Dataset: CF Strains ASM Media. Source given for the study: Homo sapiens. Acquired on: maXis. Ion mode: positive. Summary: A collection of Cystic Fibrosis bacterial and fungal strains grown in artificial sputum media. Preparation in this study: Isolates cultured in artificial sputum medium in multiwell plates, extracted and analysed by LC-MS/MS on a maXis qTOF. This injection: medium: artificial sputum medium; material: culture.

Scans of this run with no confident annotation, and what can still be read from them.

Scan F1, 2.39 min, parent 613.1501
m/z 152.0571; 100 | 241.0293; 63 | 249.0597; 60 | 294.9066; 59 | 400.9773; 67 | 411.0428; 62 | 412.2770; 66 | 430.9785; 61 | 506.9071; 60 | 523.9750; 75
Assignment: Tentative composition C20H26N10O11P+. Estimated probability 0.58.
Structure candidates for C20H25N10O11P [M+H]+, most likely first: Nc1nc2c(ncn2C2OC(CO)C(O)C2OP(=O)(O)OCC2OC(n3cnc4c(N)ncnc43)C(O)C2O)c(=O)[nH]1, p=6%; Nc1nc2c(ncn2C2OC(COP(=O)(O)OC3C(CO)OC(n4cnc5c(N)ncnc54)C3O)C(O)C2O)c(=O)[nH]1, p=5%; Nc1nc2c(ncn2C2OC(CO)C(OP(=O)(O)OCC3OC(n4cnc5c(N)ncnc54)C(O)C3O)C2O)c(=O)[nH]1, p=4%; not listed, p=85%

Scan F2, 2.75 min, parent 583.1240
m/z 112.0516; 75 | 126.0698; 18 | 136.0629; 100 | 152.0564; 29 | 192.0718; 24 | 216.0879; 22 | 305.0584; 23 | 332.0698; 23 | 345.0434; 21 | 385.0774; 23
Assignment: No confident match or formula.

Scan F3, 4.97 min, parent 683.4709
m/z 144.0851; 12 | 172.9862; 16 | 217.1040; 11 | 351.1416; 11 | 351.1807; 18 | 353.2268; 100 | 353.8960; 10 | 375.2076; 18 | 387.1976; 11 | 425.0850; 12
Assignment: No annotation.

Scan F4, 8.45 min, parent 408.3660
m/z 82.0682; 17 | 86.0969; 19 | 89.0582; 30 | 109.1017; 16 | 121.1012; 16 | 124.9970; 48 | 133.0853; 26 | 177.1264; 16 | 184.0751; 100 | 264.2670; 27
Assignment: By mass alone: 121.1012 C9H13+, 109.1017 C8H13+, 86.0969 C5H12N+.

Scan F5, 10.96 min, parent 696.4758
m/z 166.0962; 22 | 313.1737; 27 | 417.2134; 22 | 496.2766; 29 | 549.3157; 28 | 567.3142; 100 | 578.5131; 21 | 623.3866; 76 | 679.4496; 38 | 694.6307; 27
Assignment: Mass differences fit NH3 to 679.4496.
